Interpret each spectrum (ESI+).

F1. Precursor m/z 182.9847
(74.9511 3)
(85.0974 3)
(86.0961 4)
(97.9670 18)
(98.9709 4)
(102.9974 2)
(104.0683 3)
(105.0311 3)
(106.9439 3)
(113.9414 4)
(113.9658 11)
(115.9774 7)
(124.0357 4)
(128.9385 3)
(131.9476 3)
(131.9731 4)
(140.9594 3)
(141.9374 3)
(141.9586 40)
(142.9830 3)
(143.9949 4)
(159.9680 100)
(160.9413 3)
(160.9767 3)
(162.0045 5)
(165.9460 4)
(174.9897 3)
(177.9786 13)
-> Likely inorganic or metal-containing ion. Retention 16 s.

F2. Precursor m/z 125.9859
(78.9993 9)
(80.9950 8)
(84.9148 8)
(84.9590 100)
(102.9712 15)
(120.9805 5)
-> Probably not a sample metabolite as such: calcium adduct ion, CaC3H4NO2+. Retention 17 s.

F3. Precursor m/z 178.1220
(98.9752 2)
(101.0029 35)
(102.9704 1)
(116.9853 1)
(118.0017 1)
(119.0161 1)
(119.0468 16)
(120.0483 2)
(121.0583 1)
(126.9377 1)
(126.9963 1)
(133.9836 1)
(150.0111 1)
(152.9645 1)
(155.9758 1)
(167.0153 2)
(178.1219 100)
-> Best ion formula, uncertain: C11H16NO+. A better scan would help confirm this. Retention 17 s.

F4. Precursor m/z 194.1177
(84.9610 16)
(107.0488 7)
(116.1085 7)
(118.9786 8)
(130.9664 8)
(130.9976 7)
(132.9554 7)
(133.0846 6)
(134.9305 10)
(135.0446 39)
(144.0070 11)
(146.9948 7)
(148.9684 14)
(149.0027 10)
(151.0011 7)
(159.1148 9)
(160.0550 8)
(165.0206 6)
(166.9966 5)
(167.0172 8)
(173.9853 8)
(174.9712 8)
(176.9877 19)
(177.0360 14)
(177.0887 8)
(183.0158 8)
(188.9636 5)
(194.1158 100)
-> Best ion formula, uncertain: C11H16NO2+. Retention 19 s.

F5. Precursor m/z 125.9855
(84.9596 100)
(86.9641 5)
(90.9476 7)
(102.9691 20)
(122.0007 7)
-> Probably not a sample metabolite as such: calcium adduct ion, CaC3H4NO2+. A better scan would help confirm this. Retention 21 s.

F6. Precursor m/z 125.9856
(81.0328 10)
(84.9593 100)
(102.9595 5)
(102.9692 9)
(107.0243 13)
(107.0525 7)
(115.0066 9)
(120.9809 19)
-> Probably not a sample metabolite as such: calcium adduct ion, CaC3H4NO2+. Retention 22 s.

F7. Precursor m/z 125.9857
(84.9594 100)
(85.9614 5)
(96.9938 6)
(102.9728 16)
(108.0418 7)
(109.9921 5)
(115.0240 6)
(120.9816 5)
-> Probably not a sample metabolite as such: calcium adduct ion, CaC3H4NO2+. Retention 23 s.

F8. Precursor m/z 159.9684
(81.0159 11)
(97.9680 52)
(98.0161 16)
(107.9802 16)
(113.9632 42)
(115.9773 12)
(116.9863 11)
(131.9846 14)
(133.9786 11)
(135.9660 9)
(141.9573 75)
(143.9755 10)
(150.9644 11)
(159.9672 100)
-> Neutral losses: H2O to 141.9573, CO2 to 115.9773, CH2O2 to 113.9632. No formula scored well. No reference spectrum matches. Retention 26 s.

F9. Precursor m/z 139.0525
(79.0204 100) <C2H7OS+>
(98.9790 7)
(111.9722 9)
(116.9850 17)
(127.0132 4)
(137.0094 15)
-> Best ion formula, uncertain: C3H11N2O2S+. A better scan would help confirm this. Retention 27 s.

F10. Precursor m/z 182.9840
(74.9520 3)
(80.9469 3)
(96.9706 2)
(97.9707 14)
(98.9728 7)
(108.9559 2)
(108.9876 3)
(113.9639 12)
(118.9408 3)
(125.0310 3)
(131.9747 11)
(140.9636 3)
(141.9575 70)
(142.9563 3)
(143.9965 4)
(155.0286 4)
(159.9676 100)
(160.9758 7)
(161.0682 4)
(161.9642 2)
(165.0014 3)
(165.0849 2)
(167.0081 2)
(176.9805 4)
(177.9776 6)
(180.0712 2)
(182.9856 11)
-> Likely inorganic or metal-containing ion. Retention 29 s.

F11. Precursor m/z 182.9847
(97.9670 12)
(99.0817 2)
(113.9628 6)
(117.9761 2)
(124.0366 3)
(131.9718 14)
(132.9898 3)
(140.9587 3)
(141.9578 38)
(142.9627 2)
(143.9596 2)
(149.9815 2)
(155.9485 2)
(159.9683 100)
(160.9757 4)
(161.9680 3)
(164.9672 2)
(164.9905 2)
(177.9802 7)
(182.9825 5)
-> Likely inorganic or metal-containing ion. Retention 30 s.

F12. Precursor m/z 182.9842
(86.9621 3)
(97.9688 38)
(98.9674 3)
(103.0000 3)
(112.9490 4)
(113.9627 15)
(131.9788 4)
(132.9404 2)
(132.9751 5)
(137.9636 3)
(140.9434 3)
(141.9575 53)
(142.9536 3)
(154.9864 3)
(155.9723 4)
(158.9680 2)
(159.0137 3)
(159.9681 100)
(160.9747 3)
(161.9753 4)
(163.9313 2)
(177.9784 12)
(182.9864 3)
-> Likely inorganic or metal-containing ion. Retention 31 s.

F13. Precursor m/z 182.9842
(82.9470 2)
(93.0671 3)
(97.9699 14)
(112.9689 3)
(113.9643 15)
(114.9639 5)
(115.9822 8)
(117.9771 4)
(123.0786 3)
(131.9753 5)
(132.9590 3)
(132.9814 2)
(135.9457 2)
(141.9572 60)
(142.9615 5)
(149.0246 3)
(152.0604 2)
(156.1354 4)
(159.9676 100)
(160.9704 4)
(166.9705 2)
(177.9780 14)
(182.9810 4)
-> Likely inorganic or metal-containing ion. Retention 32 s.

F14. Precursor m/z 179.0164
(97.9688 6)
(101.0026 100) <C2H6NaOS+>
(102.0909 8)
(119.0077 14)
(126.0314 7)
(147.0427 9)
(150.0168 6)
(152.9659 7)
(155.9769 8)
(157.9680 6)
(162.9730 14)
(175.9863 5)
(179.0195 11)
-> Best ion formula, uncertain: C4H12NaO2S2+. A better scan would help confirm this. Retention 56 s.

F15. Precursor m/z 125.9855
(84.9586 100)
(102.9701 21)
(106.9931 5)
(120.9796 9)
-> Probably not a sample metabolite as such: calcium adduct ion, CaC3H4NO2+. Retention 57 s.

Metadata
Mass spectrometer: maXis
Study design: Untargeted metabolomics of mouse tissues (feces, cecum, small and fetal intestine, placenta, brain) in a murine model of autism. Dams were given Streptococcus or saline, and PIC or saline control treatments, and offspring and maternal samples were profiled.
Run type: blank
Title: CalTech murine model autism study
Accession: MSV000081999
